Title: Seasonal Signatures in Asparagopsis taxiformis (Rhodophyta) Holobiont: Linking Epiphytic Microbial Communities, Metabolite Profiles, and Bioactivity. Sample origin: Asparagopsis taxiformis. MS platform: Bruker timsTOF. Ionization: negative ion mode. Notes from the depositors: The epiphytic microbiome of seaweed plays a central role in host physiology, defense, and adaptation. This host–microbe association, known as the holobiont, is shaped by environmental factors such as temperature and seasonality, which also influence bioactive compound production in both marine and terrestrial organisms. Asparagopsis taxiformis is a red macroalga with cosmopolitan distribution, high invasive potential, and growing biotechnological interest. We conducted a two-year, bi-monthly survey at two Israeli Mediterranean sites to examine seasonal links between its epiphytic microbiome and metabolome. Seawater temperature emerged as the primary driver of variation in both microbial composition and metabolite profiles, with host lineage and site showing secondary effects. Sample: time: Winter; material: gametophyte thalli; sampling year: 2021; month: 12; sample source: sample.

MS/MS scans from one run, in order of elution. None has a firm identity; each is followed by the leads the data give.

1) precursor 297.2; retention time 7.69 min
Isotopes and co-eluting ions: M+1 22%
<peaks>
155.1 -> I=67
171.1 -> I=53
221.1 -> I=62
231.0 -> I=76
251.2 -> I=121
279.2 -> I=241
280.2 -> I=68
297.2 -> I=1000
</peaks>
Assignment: Ion formula C18H33O3-; adduct and structure open. A better scan would help confirm this.

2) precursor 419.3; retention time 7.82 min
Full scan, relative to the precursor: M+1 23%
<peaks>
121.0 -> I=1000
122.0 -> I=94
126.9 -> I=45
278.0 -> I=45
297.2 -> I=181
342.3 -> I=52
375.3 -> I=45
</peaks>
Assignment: Ion formula C25H39O5-; adduct and structure open. A better scan would help confirm this. Estimated probability 0.94.
Candidates for C25H40O5 [M-H]-, with the chance of each: 10-benzoyloxy-9-hydroxyoctadecanoic acid, CCCCCCCCC(OC(=O)c1ccccc1)C(O)CCCCCCCC(=O)O: 0.07 | 13-benzoyloxy-12-hydroxyoctadecanoic acid, CCCCCC(OC(=O)c1ccccc1)C(O)CCCCCCCCCCC(=O)O: 0.06 | 9-benzoyloxy-10-hydroxyoctadecanoic acid, CCCCCCCCC(O)C(CCCCCCCC(=O)O)OC(=O)c1ccccc1: 0.03 | not listed: 0.84

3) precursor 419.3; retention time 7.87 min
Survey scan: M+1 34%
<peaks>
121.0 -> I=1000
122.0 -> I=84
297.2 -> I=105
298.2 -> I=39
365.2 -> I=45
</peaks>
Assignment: Ion formula C25H39O5-; adduct and structure open. A better scan would help confirm this. Estimated probability 0.94.
Candidates for C25H40O5 [M-H]-, with the chance of each: 10-benzoyloxy-9-hydroxyoctadecanoic acid, CCCCCCCCC(OC(=O)c1ccccc1)C(O)CCCCCCCC(=O)O: 0.07 | 13-benzoyloxy-12-hydroxyoctadecanoic acid, CCCCCC(OC(=O)c1ccccc1)C(O)CCCCCCCCCCC(=O)O: 0.06 | 9-benzoyloxy-10-hydroxyoctadecanoic acid, CCCCCCCCC(O)C(CCCCCCCC(=O)O)OC(=O)c1ccccc1: 0.03 | not listed: 0.84

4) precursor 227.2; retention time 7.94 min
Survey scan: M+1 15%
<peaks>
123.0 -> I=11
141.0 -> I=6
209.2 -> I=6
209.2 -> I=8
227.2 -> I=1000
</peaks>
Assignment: Ion formula C14H27O2-; adduct and structure open. A better scan would help confirm this.

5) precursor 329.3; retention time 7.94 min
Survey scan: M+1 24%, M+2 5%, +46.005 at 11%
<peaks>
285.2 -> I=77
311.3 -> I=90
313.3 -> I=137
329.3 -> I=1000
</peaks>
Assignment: Ion formula probably C20H39O3-. What was isolated is the M+2 isotope of that ion.

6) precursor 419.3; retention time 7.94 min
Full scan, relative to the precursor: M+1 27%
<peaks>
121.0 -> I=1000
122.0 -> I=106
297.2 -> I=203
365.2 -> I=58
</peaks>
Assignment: Ion formula C25H39O5-; adduct and structure open. A better scan would help confirm this. Estimated probability 0.94.

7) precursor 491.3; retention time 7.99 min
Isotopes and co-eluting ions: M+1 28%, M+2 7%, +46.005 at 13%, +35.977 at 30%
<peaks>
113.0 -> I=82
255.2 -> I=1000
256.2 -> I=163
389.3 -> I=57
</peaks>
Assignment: Ion formula probably C25H47O9-. A better scan would help confirm this.

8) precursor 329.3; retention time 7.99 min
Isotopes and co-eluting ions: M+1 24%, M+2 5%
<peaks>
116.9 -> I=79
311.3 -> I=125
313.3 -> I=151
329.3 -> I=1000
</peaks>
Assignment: Ion formula C20H39O3-; adduct and structure open. What was isolated is the M+2 isotope of that ion.

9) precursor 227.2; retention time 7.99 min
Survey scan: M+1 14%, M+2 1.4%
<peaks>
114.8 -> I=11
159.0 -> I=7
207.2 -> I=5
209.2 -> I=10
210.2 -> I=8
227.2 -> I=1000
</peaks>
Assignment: Ion formula probably C14H27O2-. A better scan would help confirm this.

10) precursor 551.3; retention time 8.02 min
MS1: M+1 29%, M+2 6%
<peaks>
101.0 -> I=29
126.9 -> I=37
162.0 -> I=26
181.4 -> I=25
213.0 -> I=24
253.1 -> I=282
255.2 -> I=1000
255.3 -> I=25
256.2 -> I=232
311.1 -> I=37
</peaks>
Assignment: Tentatively the lipid MGMG 16:0 (C25H48O9, [M+CH3COO]-). Another ion of the same compound would help confirm this. Estimated probability 0.62.

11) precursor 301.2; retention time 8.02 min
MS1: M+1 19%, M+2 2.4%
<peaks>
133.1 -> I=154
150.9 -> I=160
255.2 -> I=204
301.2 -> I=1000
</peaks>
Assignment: Ion formula C20H29O2-; adduct and structure open. A better scan would help confirm this.

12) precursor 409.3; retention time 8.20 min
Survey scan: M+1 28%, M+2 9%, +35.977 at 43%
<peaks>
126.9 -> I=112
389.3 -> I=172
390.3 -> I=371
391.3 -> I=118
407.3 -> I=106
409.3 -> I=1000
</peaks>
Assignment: Ion formula probably C20H39O8-. What was isolated is the M+2 isotope of that ion.

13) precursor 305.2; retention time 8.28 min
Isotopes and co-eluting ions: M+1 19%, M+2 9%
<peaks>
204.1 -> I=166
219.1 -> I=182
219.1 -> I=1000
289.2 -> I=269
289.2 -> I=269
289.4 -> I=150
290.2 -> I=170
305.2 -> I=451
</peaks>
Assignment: Ion formula probably C15H29O6-. A better scan would help confirm this.

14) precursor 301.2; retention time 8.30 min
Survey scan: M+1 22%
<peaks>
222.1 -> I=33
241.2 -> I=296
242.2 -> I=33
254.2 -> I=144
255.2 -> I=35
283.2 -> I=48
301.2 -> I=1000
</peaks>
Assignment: Ion formula probably C20H29O2-. A better scan would help confirm this.

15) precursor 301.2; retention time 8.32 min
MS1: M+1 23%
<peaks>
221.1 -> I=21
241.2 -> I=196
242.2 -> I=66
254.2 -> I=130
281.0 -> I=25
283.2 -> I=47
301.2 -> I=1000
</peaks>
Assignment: Ion formula probably C20H29O2-. A better scan would help confirm this.
